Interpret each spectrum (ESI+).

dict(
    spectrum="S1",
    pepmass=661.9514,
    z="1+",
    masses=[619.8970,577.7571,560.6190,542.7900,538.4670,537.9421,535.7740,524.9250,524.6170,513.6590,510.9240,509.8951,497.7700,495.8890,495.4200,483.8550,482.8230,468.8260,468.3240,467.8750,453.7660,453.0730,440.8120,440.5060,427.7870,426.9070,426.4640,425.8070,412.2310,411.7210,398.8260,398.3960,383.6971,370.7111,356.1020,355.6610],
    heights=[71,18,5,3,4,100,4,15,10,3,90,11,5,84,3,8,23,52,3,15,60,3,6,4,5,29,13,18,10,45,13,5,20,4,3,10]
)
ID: Reads as inorganic or metal-containing ion. Eluted at 2511 s.

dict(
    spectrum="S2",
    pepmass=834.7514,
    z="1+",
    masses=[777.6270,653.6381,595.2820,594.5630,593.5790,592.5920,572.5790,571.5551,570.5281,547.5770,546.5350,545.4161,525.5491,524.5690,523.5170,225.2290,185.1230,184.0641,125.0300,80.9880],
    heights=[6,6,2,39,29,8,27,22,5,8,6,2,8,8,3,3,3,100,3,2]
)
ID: Tentative composition C52H100NO6+. A better scan would help confirm this. Eluted at 2511 s.

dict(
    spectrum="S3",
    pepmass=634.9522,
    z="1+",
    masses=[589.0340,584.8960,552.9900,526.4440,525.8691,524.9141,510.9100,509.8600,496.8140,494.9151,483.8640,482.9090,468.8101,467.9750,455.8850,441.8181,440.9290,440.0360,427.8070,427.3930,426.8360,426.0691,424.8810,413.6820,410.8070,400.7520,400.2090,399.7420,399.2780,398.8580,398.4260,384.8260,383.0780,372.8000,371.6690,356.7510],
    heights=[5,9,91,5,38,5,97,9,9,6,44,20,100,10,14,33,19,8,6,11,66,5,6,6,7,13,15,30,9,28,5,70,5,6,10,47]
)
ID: Reads as inorganic or metal-containing ion. Eluted at 2511 s.

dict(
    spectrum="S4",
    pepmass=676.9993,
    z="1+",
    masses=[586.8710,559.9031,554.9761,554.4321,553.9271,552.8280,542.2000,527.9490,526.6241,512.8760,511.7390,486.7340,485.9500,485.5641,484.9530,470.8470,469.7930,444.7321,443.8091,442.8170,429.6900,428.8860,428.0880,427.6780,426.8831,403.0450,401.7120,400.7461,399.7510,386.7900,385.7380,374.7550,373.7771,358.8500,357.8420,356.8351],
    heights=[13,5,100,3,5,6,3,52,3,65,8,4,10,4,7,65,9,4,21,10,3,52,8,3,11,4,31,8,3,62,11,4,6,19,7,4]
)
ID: Reads as inorganic or metal-containing ion. Eluted at 2511 s.

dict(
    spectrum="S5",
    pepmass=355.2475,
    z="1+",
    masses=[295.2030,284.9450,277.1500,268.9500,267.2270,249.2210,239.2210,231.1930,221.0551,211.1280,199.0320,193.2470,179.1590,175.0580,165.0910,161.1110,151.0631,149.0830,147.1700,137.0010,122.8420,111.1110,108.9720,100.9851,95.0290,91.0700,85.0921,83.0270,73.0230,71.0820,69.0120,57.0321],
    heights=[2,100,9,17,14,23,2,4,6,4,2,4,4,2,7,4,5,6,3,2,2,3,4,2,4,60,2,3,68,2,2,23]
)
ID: Reads as siloxane background ion. A better scan would help confirm this. Eluted at 2511 s.

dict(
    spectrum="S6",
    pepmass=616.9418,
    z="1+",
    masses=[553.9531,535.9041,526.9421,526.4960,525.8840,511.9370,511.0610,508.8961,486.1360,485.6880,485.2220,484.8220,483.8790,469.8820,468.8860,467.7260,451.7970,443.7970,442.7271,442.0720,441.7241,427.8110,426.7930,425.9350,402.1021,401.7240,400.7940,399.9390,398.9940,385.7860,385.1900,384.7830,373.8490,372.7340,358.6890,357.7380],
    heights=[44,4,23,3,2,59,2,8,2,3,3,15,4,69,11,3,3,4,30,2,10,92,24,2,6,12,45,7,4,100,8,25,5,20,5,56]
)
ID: Reads as inorganic or metal-containing ion. Eluted at 2511 s.

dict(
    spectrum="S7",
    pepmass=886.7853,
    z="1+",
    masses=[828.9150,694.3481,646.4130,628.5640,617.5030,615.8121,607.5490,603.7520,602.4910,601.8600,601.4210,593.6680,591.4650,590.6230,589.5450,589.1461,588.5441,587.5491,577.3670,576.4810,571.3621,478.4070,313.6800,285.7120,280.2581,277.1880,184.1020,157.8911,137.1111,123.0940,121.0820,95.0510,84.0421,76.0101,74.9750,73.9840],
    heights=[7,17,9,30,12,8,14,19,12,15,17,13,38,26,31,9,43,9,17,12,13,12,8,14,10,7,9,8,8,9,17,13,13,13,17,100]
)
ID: Tentative composition C56H104NO6+. Some main peaks are unassigned, so the spectrum may be mixed. Eluted at 2512 s.

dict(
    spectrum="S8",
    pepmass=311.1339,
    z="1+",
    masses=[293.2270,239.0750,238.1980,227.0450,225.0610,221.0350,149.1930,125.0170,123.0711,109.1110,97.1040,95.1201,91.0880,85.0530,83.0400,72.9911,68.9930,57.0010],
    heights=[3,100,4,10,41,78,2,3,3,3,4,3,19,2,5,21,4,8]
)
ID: Reads as siloxane background ion. A better scan would help confirm this. Eluted at 2512 s.

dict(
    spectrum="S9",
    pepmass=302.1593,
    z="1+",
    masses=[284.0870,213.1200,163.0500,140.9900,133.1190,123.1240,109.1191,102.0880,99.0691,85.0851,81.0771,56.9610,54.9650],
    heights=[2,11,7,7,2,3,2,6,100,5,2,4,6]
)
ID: Composition C14H24NO6+; not identified further. A better scan would help confirm this. Eluted at 2512 s.

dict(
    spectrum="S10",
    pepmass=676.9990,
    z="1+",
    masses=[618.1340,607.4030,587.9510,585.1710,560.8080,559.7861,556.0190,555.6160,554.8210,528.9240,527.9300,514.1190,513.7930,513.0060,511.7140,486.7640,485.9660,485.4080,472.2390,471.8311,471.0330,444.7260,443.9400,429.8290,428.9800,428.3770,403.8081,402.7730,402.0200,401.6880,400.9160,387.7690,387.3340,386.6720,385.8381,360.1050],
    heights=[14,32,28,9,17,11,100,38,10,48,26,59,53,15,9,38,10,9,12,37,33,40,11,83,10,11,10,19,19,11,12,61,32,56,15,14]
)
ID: Reads as inorganic or metal-containing ion. Eluted at 2513 s.

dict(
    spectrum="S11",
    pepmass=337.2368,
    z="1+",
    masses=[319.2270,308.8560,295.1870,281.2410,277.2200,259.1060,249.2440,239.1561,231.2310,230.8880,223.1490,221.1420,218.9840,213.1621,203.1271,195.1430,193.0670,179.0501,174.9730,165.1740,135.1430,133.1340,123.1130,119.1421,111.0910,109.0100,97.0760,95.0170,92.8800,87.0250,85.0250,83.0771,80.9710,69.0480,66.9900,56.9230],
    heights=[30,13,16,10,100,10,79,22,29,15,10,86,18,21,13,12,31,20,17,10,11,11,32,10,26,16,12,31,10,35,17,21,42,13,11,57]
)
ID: Formula: undetermined. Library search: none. Eluted at 2513 s.

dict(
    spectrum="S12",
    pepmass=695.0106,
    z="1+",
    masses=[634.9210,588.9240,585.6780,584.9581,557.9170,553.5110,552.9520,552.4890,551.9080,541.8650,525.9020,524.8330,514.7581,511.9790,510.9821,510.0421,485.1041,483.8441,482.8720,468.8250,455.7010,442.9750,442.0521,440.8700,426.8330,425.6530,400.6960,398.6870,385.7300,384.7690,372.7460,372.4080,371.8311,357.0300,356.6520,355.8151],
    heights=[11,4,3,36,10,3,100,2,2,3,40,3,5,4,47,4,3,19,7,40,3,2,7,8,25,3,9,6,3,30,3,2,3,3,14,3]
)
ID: Reads as inorganic or metal-containing ion. Eluted at 2513 s.

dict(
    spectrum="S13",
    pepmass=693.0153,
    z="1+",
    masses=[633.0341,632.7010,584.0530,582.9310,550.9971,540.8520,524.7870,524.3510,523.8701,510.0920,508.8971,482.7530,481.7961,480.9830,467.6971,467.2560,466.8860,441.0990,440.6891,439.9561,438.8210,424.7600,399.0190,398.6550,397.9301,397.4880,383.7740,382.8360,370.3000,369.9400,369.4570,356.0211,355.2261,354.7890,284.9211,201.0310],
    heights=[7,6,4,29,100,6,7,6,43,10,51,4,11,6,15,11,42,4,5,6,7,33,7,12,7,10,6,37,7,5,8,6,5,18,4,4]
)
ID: Reads as inorganic or metal-containing ion. Eluted at 2513 s.

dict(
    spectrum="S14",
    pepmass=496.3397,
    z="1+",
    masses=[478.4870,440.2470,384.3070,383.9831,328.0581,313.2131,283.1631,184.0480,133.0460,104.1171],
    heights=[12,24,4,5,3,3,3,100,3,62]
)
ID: Composition C24H51NO7P+; not identified further. A better scan would help confirm this. Eluted at 2513 s.

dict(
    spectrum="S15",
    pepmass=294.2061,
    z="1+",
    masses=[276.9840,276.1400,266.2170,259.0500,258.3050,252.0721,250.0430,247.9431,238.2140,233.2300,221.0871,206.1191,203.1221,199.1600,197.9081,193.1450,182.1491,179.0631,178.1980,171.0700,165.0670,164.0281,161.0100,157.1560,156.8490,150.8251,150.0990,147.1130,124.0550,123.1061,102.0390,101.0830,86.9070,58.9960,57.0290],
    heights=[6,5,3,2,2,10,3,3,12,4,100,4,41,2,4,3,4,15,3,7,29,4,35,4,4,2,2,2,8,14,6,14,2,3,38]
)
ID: Tentative composition C17H28NO3+. Some main peaks are unassigned, so the spectrum may be mixed. Eluted at 2513 s.

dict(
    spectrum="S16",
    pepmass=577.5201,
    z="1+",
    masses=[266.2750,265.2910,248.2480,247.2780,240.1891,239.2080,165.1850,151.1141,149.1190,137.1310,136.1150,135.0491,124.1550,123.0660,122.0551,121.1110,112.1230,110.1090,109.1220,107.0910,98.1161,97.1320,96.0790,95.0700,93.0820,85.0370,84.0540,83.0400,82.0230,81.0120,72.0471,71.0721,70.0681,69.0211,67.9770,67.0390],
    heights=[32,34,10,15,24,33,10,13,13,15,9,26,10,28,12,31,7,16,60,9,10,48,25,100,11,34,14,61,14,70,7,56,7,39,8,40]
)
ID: Tentative composition C37H69O4+. A better scan would help confirm this. Some main peaks are unassigned, so the spectrum may be mixed. Eluted at 2513 s.

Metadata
Sample origin: Homo sapiens
Mass spectrometer: Orbitrap Eclipse
Material: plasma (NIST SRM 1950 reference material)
Method: MS/MS in quadrupole linear ion trap
Project: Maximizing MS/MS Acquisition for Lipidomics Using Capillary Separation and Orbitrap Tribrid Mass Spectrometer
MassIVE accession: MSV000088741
